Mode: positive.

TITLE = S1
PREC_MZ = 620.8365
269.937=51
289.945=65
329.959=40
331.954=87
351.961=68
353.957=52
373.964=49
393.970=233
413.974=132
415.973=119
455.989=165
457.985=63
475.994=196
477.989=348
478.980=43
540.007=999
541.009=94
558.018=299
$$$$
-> Reads as inorganic or metal-containing ion. (p = 0.80). tR 322 s.

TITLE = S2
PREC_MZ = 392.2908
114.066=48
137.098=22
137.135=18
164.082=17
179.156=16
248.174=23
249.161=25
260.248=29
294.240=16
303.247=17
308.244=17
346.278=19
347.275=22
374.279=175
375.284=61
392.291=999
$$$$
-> Tentative composition C22H38N3O3+. tR 315 s.

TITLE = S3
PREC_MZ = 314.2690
97.103=62
105.033=348 <C7H5O+>
128.144=999
129.147=93
149.060=787
168.137=113
257.178=55
$$$$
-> Ion formula C18H36NO3+; adduct and structure open. A better scan would help confirm this. (p = 0.95). tR 287 s.

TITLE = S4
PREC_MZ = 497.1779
125.097=30 <C8H13O+>
233.079=193 <C11H14NaO4+>
305.101=60
345.168=32 <C18H26NaO5+>
381.095=140 <C19H18NaO7+>
497.178=999 <C25H30NaO9+ precursor>
$$$$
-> Tentative composition C25H30NaO9+. (p = 0.84). tR 339 s.

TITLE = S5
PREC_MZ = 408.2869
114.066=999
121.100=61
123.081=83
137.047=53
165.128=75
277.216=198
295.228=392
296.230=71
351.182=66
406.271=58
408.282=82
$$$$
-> By mass alone: 165.128 C11H17O+, 123.081 C8H11O+, 114.066 C4H8N3O+. tR 296 s.

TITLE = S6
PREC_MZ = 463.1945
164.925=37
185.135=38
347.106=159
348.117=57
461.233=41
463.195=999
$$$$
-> Ion formula C22H32NaO9+; adduct and structure open. A better scan would help confirm this. tR 321 s.

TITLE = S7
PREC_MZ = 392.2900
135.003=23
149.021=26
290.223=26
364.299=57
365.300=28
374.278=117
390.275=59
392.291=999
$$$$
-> Ion formula C22H38N3O3+; adduct and structure open. A better scan would help confirm this. tR 308 s.

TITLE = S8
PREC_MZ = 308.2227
95.086=56 <C7H11+>
122.061=62
137.083=49
162.095=47
166.125=67
179.127=89
206.152=36
262.218=123
290.212=627 <C18H28NO2+>
291.215=189
308.221=999 <C18H30NO3+ precursor>
$$$$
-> Ion C18H30NO3+, likely [M+H]+ of C18H29NO3; structure open. A better scan would help confirm this. (p = 0.91). tR 254 s.

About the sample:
Organism or sample type: Homo sapiens
Instrument: maXis
Treatment: after probiotic supplement
Method: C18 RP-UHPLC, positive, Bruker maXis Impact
Material: vaginal swab
Clinical group: pregnant
Title: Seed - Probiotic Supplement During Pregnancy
Keywords: vaginal swabs, rectal swabs, urine, probiotic, pregnant
